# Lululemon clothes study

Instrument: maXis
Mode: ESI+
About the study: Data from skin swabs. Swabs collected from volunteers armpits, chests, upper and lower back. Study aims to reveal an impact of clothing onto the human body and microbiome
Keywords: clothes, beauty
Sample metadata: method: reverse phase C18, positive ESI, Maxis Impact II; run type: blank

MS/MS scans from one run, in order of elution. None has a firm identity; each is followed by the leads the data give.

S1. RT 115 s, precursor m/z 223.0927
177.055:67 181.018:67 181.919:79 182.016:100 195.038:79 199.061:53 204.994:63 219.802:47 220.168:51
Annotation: Tentative composition C10H16NaO4+. A better scan would help confirm this.

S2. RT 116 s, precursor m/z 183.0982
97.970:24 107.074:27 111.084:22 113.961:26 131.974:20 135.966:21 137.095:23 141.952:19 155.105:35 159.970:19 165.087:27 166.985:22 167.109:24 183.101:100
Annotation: Precursor loses H2O to 165.087, CO to 155.105. Tentative composition C6H11N6O+. A better scan would help confirm this. Much of the strong signal is not assigned to this ion.

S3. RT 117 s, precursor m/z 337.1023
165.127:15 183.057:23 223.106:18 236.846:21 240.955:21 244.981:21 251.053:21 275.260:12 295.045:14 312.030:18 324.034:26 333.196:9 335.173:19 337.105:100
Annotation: Tentative composition C18H18NaO5+. This ion alone may not settle the call. Much of the strong signal is not assigned to this ion.

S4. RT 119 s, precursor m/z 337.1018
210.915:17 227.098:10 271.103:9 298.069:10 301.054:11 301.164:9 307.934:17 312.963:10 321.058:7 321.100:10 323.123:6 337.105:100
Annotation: Ion formula C18H18NaO5+; adduct and structure open. This ion alone may not settle the call.

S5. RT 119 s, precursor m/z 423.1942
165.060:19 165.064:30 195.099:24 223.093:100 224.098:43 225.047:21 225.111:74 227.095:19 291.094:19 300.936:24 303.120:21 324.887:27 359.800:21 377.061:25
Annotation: Tentative composition C20H32NaO8+. A better scan would help confirm this. Much of the strong signal is not assigned to this ion.

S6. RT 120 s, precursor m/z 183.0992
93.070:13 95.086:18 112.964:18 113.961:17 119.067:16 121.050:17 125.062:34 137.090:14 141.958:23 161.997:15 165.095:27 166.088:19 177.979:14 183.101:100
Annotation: Ion formula C10H15O3+; adduct and structure open. A better scan would help confirm this. Much of the strong signal is not assigned to this ion.

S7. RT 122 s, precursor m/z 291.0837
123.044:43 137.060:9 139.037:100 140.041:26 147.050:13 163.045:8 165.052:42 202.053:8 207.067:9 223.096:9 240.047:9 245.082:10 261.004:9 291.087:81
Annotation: Fragment formulas: 245.082 C14H13O4+, 207.067 C11H11O4+, 139.037 C7H7O3+, 123.044 C7H7O2+. Likely formula C15H14O6 ([M+H]+, ion C15H15O6+). Likely class: Flavonoids.
Chance of each structure for C15H14O6 [M+H]+: epicatechin, Oc1cc(O)c2c(c1)OC(c1ccc(O)c(O)c1)C(O)C2, p=0.19; O=C1C=CC(C2Oc3cc(O)cc(O)c3CC2O)CC1=O, p=0.06; Oc1cc(C2Oc3cccc(O)c3CC2O)cc(O)c1O, p=0.03; something else, p=0.72

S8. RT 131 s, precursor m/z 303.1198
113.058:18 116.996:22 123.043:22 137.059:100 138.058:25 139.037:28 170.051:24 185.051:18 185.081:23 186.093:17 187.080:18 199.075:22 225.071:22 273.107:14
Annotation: Precursor loses C6H6 to 225.071. Peaks explained: 273.107 C14H18NaO4+, 225.071 C9H14NaO5+, 185.081 C9H13O4+, 139.037 C5H8NaO3+, 113.058 C4H10NaO2+. Tentative composition C15H20NaO5+.

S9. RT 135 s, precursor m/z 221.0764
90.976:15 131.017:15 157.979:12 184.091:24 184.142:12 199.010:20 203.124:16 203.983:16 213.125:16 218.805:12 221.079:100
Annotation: Tentative composition C10H14NaO4+. This ion alone may not settle the call. Much of the strong signal is not assigned to this ion.

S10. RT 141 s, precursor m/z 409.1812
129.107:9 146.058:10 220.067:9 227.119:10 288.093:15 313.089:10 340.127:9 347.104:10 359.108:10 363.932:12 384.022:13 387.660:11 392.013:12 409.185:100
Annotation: Tentative composition C19H30NaO8+. This ion alone may not settle the call.

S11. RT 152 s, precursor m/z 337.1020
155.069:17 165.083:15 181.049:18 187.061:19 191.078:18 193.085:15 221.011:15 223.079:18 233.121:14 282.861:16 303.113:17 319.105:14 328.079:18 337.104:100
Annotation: Tentative composition C18H18NaO5+. This ion alone may not settle the call.

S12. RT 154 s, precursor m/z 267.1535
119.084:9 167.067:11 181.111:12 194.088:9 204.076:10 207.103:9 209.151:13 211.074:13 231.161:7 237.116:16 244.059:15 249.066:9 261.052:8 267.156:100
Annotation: Tentative composition C13H24NaO4+. A better scan would help confirm this.

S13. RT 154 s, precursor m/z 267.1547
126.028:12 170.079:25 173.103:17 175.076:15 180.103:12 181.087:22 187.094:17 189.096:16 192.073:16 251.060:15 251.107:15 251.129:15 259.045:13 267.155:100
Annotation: Tentative composition C13H24NaO4+. A better scan would help confirm this.

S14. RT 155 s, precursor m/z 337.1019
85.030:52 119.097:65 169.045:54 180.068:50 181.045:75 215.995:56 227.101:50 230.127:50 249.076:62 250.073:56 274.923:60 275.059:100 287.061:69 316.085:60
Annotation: Tentative composition C18H18NaO5+. This ion alone may not settle the call. Much of the strong signal is not assigned to this ion.

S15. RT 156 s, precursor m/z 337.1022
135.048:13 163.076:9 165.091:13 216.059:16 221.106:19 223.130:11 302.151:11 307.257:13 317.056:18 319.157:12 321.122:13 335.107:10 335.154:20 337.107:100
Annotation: Tentative composition C18H18NaO5+. This ion alone may not settle the call.

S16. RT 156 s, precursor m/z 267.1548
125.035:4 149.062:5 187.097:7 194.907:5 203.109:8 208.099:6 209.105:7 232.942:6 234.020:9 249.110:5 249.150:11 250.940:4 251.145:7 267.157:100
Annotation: Tentative composition C13H24NaO4+. A better scan would help confirm this.

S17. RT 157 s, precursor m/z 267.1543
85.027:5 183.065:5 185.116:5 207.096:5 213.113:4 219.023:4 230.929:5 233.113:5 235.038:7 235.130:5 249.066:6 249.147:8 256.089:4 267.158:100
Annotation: Precursor loses CH4O to 235.130. Tentative composition C13H24NaO4+. A better scan would help confirm this.

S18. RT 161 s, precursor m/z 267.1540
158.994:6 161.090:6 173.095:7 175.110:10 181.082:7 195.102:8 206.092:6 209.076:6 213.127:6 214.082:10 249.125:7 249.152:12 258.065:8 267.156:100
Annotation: Ion formula C13H24NaO4+; adduct and structure open. A better scan would help confirm this.

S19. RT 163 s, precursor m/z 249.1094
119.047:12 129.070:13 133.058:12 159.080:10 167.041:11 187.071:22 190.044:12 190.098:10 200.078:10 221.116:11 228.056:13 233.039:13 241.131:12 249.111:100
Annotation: Precursor loses CO to 221.116. Tentative composition C14H17O4+. A better scan would help confirm this.

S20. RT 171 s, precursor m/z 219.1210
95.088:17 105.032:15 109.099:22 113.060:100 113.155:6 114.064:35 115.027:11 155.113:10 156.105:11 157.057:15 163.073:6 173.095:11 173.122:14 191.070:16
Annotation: Ion formula C10H19O5+; adduct and structure open. A better scan would help confirm this. Much of the strong signal is not assigned to this ion.

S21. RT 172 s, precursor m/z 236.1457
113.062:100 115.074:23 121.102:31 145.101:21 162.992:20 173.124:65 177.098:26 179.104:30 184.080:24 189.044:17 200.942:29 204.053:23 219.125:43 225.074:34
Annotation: Fragments with one fitting formula: 121.102 C9H13+. No formula scored well. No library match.

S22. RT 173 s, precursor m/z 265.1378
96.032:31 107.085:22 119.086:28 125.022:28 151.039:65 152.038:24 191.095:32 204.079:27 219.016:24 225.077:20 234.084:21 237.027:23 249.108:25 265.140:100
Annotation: Tentative composition C13H22NaO4+. This ion alone may not settle the call. Much of the strong signal is not assigned to this ion.

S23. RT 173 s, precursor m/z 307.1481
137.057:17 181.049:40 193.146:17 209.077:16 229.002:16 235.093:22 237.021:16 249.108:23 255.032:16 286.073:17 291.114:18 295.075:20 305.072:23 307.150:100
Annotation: Tentative composition C15H24NaO5+. This ion alone may not settle the call.

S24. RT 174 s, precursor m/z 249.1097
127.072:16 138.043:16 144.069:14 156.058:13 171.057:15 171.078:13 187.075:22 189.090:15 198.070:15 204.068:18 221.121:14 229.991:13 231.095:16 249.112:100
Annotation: Precursor loses C2H4O2 to 189.090. Tentative composition C14H17O4+. A better scan would help confirm this.

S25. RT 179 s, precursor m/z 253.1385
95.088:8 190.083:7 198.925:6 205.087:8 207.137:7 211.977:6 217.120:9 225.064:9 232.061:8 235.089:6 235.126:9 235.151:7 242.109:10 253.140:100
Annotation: Precursor loses 2 H2O to 217.120. Tentative composition C12H22NaO4+. A better scan would help confirm this.

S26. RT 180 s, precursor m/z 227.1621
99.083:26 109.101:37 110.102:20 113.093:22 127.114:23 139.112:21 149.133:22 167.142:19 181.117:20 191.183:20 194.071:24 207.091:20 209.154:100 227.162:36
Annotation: Precursor loses H2O to 209.154, C2H4O2 to 167.142. Ion formula C13H23O3+; adduct and structure open. A better scan would help confirm this. Much of the strong signal is not assigned to this ion.

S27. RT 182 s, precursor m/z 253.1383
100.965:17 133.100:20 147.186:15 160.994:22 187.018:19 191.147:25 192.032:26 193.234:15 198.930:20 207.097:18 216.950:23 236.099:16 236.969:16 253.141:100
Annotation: Precursor loses C2H6O to 207.097. Tentative composition C12H22NaO4+. A better scan would help confirm this. Much of the strong signal is not assigned to this ion.

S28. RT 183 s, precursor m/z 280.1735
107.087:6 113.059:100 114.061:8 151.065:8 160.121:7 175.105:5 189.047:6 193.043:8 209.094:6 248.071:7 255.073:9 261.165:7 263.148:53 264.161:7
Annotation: Precursor loses NH3 to 263.148. Tentative composition C12H26NO6+. A better scan would help confirm this.

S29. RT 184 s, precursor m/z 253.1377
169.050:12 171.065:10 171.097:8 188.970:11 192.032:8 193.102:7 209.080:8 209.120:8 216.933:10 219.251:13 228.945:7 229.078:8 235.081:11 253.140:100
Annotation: Tentative composition C12H22NaO4+. A better scan would help confirm this.
